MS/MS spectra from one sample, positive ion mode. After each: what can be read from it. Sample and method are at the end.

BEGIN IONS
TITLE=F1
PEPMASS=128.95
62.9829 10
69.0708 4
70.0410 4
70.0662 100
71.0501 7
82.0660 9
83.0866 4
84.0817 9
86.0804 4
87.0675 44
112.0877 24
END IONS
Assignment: Formula: undetermined. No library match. Observed at 21.3 min.

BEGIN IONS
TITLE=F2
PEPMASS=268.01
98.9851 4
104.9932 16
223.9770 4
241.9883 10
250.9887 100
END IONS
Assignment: Reads as inorganic or metal-containing ion. Observed at 21.4 min.

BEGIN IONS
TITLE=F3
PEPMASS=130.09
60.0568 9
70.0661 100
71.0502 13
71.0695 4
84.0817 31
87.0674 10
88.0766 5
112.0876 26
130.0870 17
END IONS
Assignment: Formula: undetermined. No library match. Observed at 21.2 min.

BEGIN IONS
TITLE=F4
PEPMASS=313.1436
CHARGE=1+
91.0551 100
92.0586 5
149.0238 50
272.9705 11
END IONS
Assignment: By mass alone: 91.0551 C7H7+. Possible markers: 91.0551 (benzyl or tropylium). Formula: undetermined. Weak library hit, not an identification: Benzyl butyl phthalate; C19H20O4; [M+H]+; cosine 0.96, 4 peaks. Observed at 21.2 min.

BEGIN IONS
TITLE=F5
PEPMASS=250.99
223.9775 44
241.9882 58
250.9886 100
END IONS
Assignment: Reads as inorganic or metal-containing ion. Observed at 21.2 min.

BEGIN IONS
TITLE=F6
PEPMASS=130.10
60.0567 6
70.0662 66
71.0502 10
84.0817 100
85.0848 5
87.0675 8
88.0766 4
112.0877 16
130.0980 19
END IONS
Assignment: By mass alone: 84.0817 C5H10N+, 70.0662 C4H8N+. Possible markers: 84.0817 (lysine or pipecolate immonium), 70.0662 (proline immonium). Formula: undetermined. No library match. Observed at 21.0 min.

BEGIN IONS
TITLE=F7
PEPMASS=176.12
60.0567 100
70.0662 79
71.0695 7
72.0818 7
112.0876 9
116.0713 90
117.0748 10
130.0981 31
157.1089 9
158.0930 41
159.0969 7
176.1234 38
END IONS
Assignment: By mass alone: 72.0818 C4H10N+, 70.0662 C4H8N+. Possible markers: 70.0662 (proline immonium). Formula: undetermined. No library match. Observed at 21.1 min.

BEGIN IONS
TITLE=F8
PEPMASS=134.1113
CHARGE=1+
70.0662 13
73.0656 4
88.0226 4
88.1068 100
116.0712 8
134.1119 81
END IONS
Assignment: Formula: undetermined. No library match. Observed at 21.2 min.

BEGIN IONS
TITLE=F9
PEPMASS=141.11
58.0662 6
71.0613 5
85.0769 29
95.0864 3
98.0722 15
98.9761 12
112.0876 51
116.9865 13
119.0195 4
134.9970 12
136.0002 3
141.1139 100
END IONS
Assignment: Formula: undetermined. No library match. Observed at 21.1 min.

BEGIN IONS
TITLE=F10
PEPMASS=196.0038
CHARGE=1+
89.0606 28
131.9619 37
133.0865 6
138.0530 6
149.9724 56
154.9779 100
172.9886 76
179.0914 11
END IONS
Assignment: Reads as inorganic or metal-containing ion. Observed at 21.2 min.

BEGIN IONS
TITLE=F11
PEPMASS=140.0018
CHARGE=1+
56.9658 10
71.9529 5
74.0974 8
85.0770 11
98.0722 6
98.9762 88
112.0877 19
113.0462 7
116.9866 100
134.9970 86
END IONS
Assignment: Reads as inorganic or metal-containing ion. Observed at 21.1 min.

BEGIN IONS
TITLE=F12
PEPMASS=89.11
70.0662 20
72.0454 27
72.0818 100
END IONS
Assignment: By mass alone: 72.0818 C4H10N+. Formula: undetermined. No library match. Observed at 21.1 min.

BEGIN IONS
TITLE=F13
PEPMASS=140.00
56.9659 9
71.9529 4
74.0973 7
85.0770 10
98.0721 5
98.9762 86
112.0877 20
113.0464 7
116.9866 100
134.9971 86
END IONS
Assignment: Reads as inorganic or metal-containing ion. Observed at 21.3 min.

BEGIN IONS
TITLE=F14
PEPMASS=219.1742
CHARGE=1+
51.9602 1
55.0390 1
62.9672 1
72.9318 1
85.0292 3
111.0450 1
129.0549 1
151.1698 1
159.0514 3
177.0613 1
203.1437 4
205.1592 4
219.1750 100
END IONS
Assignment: Formula: undetermined. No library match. Observed at 21.2 min.

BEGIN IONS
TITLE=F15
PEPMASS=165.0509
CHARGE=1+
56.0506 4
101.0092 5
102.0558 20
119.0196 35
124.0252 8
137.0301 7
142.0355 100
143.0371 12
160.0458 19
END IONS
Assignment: Likely magnesium adduct ion: MgC6H9N2O2+. Observed at 21.3 min.

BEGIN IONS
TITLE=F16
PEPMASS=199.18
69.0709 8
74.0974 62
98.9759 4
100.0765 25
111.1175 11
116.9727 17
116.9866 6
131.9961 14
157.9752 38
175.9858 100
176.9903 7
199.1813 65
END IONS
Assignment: By mass alone: 111.1175 C8H15+, 100.0765 C5H10NO+, 74.0974 C4H12N+, 69.0709 C5H9+. Formula: undetermined. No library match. Observed at 21.1 min.

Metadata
Organism or sample type: Avena barbata
Mass spectrometer: Q Exactive
Preparation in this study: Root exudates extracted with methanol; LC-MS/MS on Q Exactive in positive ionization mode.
Sample: method: positive mode, MS/MS, Q Exactive; time: 9 weeks; extract: methanol; setting: hydroponic culture; material: root exudate
Dataset: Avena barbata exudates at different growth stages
